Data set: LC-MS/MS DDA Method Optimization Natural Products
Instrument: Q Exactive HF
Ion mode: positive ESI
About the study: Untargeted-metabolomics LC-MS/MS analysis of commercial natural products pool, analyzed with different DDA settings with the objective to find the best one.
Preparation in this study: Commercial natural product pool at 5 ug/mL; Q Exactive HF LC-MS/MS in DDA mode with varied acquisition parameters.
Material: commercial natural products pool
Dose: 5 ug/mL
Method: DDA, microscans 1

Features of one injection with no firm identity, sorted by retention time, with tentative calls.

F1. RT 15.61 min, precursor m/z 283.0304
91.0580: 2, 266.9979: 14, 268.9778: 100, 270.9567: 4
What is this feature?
Reads as inorganic or metal-containing ion.

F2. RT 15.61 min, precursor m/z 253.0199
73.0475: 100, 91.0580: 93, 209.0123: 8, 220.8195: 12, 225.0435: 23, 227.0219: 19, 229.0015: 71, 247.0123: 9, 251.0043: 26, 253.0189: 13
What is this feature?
Probably not a sample metabolite as such: iron adduct ion, FeC7H17O4S+.

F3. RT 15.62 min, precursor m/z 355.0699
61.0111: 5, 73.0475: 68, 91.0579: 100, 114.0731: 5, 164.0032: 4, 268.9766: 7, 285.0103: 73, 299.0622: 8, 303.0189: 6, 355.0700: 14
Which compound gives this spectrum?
Reads as siloxane background ion.

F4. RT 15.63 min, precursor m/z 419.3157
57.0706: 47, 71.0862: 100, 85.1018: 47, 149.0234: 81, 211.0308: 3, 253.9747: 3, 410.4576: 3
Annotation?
C26H43O4+; most likely C26H42O4 as [M+H]+. No structure assigned. Likely class: Benzene and substituted derivatives.
Peak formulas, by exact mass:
57.0706: C4H9+
71.0862: C5H11+
85.1018: C6H13+
149.0234: C8H5O3+
Structure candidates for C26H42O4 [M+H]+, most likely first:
Diisononyl phthalate, CC(C)CCCCCCOC(=O)c1ccccc1C(=O)OCCCCCCC(C)C, p=30%
Bis(3,5,5-trimethylhexyl) phthalate, CC(CCOC(=O)c1ccccc1C(=O)OCCC(C)CC(C)(C)C)CC(C)(C)C, p=5%
bis(2,4-dimethylheptyl) benzene-1,2-dicarboxylate, CCCC(C)CC(C)COC(=O)c1ccccc1C(=O)OCC(C)CC(C)CCC, p=3%
other, p=62%

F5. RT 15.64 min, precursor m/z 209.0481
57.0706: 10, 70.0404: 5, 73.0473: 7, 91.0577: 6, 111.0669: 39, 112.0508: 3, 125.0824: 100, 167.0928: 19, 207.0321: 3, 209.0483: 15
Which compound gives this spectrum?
By mass alone: 111.0669 C4H7N4+, 70.0404 C2H4N3+.

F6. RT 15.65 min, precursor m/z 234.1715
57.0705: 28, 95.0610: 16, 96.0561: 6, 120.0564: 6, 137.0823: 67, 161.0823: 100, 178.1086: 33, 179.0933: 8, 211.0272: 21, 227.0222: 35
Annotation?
C12H20N5+; most likely C12H19N5 as [M+H]+. No structure assigned.
Peak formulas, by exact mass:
57.0705: C4H9+ loss of C8H11N5
95.0610: C5H7N2+ loss of C7H13N3
96.0561: C4H6N3+ loss of C8H14N2
120.0564: C6H6N3+ loss of C6H14N2
137.0823: C6H9N4+ loss of C6H11N
161.0823: C8H9N4+ loss of C4H11N
178.1086: C8H12N5+ loss of C4H8

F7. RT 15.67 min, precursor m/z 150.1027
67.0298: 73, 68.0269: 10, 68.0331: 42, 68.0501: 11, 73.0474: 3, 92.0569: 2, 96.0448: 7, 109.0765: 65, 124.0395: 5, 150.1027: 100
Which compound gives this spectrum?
Ion formula C8H12N3+; adduct and structure open. A better scan would help confirm this.
Peak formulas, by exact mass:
67.0298: C3H3N2+ loss of C5H9N
68.0501: C4H6N+ loss of C4H6N2
109.0765: C6H9N2+ loss of C2H3N
150.1027: C8H12N3+ (precursor)

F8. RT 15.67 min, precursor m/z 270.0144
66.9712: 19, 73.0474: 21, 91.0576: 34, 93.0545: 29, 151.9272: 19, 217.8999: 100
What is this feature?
Reads as siloxane background ion. A better scan would help confirm this.

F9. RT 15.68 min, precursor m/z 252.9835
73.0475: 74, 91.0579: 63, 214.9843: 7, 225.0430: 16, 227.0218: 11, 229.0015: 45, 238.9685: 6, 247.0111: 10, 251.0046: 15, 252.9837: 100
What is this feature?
Reads as metal adduct ion.

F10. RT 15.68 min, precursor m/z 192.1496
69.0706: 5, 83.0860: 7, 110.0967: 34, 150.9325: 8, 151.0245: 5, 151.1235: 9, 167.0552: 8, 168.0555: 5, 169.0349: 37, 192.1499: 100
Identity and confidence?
Ion formula probably C11H18N3+.

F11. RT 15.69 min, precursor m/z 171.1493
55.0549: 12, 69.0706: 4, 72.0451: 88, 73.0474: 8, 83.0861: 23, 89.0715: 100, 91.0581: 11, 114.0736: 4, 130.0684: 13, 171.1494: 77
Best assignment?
C9H19N2O+; most likely C9H18N2O as [M+H]+. No structure assigned.
Peak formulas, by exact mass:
55.0549: C4H7+ loss of C5H12N2O
72.0451: C3H6NO+ loss of C6H13N
83.0861: C6H11+ loss of C3H8N2O
89.0715: C3H9N2O+ loss of C6H10
171.1494: C9H19N2O+ (precursor)
Structure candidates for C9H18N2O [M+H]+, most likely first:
3-Cyclohexyl-1,1-dimethylurea, CN(C)C(=O)NC1CCCCC1, p=15%
other, p=85%

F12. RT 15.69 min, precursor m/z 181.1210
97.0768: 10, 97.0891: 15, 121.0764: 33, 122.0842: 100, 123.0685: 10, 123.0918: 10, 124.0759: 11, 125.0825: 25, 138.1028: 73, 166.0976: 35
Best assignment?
By mass alone: 166.0976 C8H12N3O+, 138.1028 C7H12N3+, 125.0825 C5H9N4+, 124.0759 C7H10NO+, 123.0918 C7H11N2+, 121.0764 C7H9N2+.

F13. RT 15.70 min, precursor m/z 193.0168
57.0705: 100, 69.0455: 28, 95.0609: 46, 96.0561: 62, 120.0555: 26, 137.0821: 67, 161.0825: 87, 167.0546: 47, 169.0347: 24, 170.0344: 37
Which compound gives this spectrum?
Probably not a sample metabolite as such: magnesium adduct ion, MgC8H9O2S+. A better scan would help confirm this.

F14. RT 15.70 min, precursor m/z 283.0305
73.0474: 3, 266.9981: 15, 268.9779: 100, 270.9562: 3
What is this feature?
Reads as inorganic or metal-containing ion.

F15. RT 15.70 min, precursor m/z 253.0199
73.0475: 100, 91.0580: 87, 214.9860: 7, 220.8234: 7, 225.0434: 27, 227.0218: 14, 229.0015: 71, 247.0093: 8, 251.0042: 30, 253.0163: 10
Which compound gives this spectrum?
Probably not a sample metabolite as such: iron adduct ion, FeC7H17O4S+.

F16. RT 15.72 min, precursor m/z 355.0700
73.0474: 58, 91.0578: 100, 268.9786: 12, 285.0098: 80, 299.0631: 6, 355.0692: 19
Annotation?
Reads as siloxane background ion.

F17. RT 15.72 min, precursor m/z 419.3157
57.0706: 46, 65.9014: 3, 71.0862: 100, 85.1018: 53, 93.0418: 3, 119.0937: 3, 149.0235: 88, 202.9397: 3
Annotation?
C26H43O4+; most likely C26H42O4 as [M+H]+. No structure assigned. Likely class: Benzene and substituted derivatives.
Peak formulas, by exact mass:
57.0706: C4H9+
71.0862: C5H11+
85.1018: C6H13+
149.0235: C8H5O3+
Structure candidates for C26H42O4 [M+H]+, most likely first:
Diisononyl phthalate, CC(C)CCCCCCOC(=O)c1ccccc1C(=O)OCCCCCCC(C)C, p=30%
Bis(3,5,5-trimethylhexyl) phthalate, CC(CCOC(=O)c1ccccc1C(=O)OCCC(C)CC(C)(C)C)CC(C)(C)C, p=5%
bis(2,4-dimethylheptyl) benzene-1,2-dicarboxylate, CCCC(C)CC(C)COC(=O)c1ccccc1C(=O)OCC(C)CC(C)CCC, p=3%
other, p=62%

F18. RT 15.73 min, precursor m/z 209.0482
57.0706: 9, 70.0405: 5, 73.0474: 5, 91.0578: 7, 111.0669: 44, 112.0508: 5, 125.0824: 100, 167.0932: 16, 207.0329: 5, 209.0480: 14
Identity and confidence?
By mass alone: 111.0669 C4H7N4+.

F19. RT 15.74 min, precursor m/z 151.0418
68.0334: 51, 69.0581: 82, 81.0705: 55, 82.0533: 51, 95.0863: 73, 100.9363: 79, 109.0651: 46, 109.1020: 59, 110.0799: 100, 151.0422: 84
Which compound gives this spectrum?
No annotation.

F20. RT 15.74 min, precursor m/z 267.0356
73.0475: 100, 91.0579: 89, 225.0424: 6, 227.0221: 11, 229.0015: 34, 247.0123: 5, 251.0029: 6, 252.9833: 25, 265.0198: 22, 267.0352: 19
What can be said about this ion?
Reads as metal adduct ion. A better scan would help confirm this.

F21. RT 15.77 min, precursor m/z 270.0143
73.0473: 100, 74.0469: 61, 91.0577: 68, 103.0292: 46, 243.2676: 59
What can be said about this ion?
Reads as siloxane background ion. A better scan would help confirm this.

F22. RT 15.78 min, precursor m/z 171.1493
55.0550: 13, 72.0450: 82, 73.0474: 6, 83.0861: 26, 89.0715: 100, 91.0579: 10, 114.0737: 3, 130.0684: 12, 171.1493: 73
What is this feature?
C9H19N2O+; most likely C9H18N2O as [M+H]+. No structure assigned.
Peak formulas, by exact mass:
55.0550: C4H7+ loss of C5H12N2O
72.0450: C3H6NO+ loss of C6H13N
83.0861: C6H11+ loss of C3H8N2O
89.0715: C3H9N2O+ loss of C6H10
171.1493: C9H19N2O+ (precursor)
Structure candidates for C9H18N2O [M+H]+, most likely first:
3-Cyclohexyl-1,1-dimethylurea, CN(C)C(=O)NC1CCCCC1, p=15%
other, p=85%

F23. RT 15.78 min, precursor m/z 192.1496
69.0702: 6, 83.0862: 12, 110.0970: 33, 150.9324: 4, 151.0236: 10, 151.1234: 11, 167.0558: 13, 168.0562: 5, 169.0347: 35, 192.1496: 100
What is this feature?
Ion formula probably C11H18N3+.

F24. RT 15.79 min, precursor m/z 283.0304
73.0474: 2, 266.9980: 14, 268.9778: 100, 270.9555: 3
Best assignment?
Reads as inorganic or metal-containing ion.

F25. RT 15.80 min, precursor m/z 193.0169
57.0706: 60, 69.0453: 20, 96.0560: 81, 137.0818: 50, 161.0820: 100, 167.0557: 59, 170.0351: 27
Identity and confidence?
Probably not a sample metabolite as such: magnesium adduct ion, MgC8H9O2S+. A better scan would help confirm this.

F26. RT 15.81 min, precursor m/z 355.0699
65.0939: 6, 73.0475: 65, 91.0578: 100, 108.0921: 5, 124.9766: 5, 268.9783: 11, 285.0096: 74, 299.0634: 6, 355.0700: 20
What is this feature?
Reads as siloxane background ion.

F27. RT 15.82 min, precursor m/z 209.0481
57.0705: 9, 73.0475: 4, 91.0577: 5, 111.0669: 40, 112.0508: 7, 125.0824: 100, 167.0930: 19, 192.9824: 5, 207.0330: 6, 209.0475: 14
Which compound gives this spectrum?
Reads as metal adduct ion. A better scan would help confirm this.

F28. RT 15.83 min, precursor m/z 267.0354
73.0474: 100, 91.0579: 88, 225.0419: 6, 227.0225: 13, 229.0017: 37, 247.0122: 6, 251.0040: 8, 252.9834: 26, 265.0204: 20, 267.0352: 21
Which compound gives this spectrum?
Reads as metal adduct ion. A better scan would help confirm this.

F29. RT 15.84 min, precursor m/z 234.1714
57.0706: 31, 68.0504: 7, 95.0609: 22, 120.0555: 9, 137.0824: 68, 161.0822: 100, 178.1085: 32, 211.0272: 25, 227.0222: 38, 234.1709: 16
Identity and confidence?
C12H20N5+; most likely C12H19N5 as [M+H]+. No structure assigned.
Peak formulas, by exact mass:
57.0706: C4H9+ loss of C8H11N5
68.0504: C4H6N+ loss of C8H14N4
95.0609: C5H7N2+ loss of C7H13N3
120.0555: C6H6N3+ loss of C6H14N2
137.0824: C6H9N4+ loss of C6H11N
161.0822: C8H9N4+ loss of C4H11N
178.1085: C8H12N5+ loss of C4H8
234.1709: C12H20N5+ (precursor)

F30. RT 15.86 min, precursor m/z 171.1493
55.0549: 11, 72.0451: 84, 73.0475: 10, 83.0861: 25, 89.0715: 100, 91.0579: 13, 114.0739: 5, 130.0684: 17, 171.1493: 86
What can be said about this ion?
C9H19N2O+; most likely C9H18N2O as [M+H]+. No structure assigned.
Peak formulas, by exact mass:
55.0549: C4H7+ loss of C5H12N2O
72.0451: C3H6NO+ loss of C6H13N
83.0861: C6H11+ loss of C3H8N2O
89.0715: C3H9N2O+ loss of C6H10
171.1493: C9H19N2O+ (precursor)
Structure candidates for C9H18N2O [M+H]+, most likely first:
3-Cyclohexyl-1,1-dimethylurea, CN(C)C(=O)NC1CCCCC1, p=15%
other, p=85%

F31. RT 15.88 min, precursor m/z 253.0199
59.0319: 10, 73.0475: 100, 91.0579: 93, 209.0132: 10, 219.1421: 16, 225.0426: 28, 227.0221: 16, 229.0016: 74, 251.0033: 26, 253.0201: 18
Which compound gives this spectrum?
Probably not a sample metabolite as such: iron adduct ion, FeC7H17O4S+.

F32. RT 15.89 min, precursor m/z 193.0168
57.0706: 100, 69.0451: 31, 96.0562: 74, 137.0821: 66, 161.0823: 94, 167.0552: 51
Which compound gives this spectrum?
Probably not a sample metabolite as such: magnesium adduct ion, MgC8H9O2S+. A better scan would help confirm this.

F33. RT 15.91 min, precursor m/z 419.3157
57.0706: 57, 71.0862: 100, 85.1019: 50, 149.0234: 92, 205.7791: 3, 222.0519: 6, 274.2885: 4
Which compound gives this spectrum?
C26H43O4+; most likely C26H42O4 as [M+H]+. No structure assigned.
Peak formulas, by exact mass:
57.0706: C4H9+
71.0862: C5H11+
85.1019: C6H13+
149.0234: C8H5O3+
Structure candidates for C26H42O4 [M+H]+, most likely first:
Diisononyl phthalate, CC(C)CCCCCCOC(=O)c1ccccc1C(=O)OCCCCCCC(C)C, p=30%
Bis(3,5,5-trimethylhexyl) phthalate, CC(CCOC(=O)c1ccccc1C(=O)OCCC(C)CC(C)(C)C)CC(C)(C)C, p=5%
bis(2,4-dimethylheptyl) benzene-1,2-dicarboxylate, CCCC(C)CC(C)COC(=O)c1ccccc1C(=O)OCC(C)CC(C)CCC, p=3%
other, p=62%

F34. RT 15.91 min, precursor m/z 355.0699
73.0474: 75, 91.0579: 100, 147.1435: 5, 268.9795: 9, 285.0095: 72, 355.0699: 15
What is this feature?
Reads as siloxane background ion.
